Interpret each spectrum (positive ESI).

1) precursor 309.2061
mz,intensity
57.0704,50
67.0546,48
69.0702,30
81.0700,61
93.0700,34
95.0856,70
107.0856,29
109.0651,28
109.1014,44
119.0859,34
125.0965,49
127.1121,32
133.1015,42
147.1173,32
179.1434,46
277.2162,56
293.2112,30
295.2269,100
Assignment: Likely formula C18H28O4 ([M+H]+, ion C18H29O4+). RT 291 s.
Peak assignments: 57.0704: C4H9+; 67.0546: C5H7+; 69.0702: C5H9+; 81.0700: C6H9+; 93.0700: C7H9+; 95.0856: C7H11+; 107.0856: C8H11+; 109.0651: C7H9O+; 109.1014: C8H13+; 119.0859: C9H11+ loss of C9H18O4; 125.0965: C8H13O+ loss of C10H16O3; 127.1121: C8H15O+ loss of C10H14O3; 133.1015: C10H13+ loss of C8H16O4; 147.1173: C11H15+ loss of C7H14O4; 179.1434: C12H19O+ loss of C6H10O3

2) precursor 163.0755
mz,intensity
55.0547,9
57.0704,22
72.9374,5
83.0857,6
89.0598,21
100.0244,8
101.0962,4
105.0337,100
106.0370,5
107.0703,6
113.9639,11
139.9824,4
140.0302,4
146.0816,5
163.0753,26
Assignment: Likely formula C10H10O2 ([M+H]+, ion C10H11O2+). This scan alone may not settle the call. RT 292 s.
Peak assignments: 55.0547: C4H7+ loss of C6H4O2; 105.0337: C7H5O+ loss of C3H6O; 163.0753: C10H11O2+ precursor
Possible structures for C10H10O2 [M+H]+ (probability): 0.22 Benzoylacetone, CC(=O)CC(=O)c1ccccc1; 0.12 Allyl benzoate, C=CCOC(=O)c1ccccc1; 0.04 1-(7-methoxycyclohepta-1,3,4,6-tetraen-1-yl)ethanone, COC1=CC=C=CC=C1C(C)=O; 0.62 something else

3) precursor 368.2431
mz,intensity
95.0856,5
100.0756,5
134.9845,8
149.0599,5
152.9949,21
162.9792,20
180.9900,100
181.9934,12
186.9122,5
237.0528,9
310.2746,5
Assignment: Ion formula probably C20H34NO5+. Some main peaks are unassigned, so the spectrum may be mixed. RT 293 s.

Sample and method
Organism: Homo sapiens
Acquired on: Q Exactive
Study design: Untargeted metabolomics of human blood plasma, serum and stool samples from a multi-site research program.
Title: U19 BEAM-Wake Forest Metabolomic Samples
